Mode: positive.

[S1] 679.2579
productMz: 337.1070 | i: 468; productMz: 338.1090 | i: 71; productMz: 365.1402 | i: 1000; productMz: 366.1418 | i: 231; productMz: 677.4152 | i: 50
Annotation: Candidate ion formulas, none certain: C33H43O15+, score 0.24; C40H39O10+, score 0.12. Retention time: 9.9 min.

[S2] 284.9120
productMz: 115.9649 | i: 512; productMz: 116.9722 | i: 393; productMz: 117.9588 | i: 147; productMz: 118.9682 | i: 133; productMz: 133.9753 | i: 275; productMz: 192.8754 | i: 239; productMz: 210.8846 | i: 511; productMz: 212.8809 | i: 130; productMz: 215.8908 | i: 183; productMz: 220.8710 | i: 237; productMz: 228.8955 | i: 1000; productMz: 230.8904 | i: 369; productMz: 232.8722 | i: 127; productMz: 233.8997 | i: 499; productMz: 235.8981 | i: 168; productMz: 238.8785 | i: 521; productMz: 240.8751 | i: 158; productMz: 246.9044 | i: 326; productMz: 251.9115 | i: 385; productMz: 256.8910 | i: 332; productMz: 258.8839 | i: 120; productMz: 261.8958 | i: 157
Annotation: Likely inorganic or metal-containing ion. (p = 0.80). Retention time: 11.5 min.

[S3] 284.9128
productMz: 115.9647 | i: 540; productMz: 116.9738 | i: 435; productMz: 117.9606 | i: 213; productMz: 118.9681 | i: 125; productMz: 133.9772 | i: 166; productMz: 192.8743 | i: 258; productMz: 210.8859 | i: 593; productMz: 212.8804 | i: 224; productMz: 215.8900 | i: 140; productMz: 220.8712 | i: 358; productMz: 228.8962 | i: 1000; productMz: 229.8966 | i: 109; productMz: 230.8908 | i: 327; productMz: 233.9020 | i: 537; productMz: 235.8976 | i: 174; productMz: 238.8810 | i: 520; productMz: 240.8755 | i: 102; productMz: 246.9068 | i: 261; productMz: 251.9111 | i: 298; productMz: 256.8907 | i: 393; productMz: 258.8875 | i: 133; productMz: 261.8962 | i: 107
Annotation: Likely inorganic or metal-containing ion. (p = 0.80). Retention time: 10.5 min.

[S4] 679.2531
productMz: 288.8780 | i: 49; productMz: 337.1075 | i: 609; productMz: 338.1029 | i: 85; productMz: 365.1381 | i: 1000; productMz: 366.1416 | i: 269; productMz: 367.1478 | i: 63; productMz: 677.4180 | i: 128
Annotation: Candidate ion formulas, none certain: C40H39O10+, score 0.29. Retention time: 10.9 min.

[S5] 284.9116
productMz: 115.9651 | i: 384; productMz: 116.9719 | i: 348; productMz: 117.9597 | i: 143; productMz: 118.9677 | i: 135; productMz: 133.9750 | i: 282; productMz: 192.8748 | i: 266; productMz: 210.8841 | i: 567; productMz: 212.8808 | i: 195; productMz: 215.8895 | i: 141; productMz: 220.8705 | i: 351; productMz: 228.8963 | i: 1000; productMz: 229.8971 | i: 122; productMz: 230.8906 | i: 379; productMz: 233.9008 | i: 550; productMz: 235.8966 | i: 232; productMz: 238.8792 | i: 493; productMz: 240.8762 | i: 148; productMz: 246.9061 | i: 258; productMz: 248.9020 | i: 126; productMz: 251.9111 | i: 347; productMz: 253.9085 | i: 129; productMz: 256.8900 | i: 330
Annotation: Likely inorganic or metal-containing ion. (p = 0.80). Retention time: 11.0 min.

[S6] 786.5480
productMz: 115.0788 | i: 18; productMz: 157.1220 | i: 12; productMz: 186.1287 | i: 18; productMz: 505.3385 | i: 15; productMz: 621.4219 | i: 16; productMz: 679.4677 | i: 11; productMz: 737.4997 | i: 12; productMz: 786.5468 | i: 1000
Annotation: Tentative composition C44H78NNaO7P+. Another ion of the same compound would help confirm this. (p = 0.67). Retention time: 9.5 min.
Annotated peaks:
786.5468: C44H78NNaO7P+ (precursor)
186.1287: C13H16N+
157.1220: C9H17O2+

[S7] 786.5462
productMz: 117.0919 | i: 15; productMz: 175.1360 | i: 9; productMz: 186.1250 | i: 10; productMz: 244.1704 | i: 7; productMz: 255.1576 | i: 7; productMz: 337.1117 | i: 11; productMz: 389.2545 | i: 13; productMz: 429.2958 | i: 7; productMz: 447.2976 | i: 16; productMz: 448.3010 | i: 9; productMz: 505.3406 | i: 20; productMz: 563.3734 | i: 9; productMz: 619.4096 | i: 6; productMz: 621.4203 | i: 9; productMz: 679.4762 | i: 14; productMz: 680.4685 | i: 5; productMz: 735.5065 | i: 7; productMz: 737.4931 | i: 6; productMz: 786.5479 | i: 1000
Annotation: A weak lead: PC O-36:6, C44H78NO7P, [M+Na]+. Another ion of the same compound would help confirm this. (p = 0.68). Retention time: 9.6 min.
Annotated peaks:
786.5479: C44H78NNaO7P+ (precursor)
447.2976: C25H45NaO3P+
186.1250: C11H17NNa+
117.0919: C6H13O2+

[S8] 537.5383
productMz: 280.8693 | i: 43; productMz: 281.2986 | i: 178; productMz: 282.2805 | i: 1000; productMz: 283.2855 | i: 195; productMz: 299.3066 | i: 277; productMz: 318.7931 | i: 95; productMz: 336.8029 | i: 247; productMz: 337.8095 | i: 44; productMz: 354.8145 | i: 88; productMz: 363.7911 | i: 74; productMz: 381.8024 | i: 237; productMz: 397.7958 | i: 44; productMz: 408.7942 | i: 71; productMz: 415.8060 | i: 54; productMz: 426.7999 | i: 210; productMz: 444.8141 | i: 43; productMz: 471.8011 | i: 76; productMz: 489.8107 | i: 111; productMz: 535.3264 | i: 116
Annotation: Tentatively N-[2-(hexadecanoylamino)ethyl]hexadecanamide, CCCCCCCCCCCCCCCC(=O)NCCNC(=O)CCCCCCCCCCCCCCC or a related isomer (C34H68N2O2, [M+H]+). (p = 0.65). Retention time: 11.3 min.
Candidates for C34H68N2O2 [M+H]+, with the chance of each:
N-[2-(hexadecanoylamino)ethyl]hexadecanamide, CCCCCCCCCCCCCCCC(=O)NCCNC(=O)CCCCCCCCCCCCCCC (65%)
other (35%)
Annotated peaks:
299.3066: C18H39N2O+
282.2805: C18H36NO+
281.2986: C18H37N2+

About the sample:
Source: Homo sapiens
Mass spectrometer: maXis
Preparation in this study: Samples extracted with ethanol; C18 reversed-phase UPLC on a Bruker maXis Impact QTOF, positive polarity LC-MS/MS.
Clinical group: healthy late preterm infant
Method: C18 RP-UPLC maXis Impact positive mode
Material: skin swab
Repository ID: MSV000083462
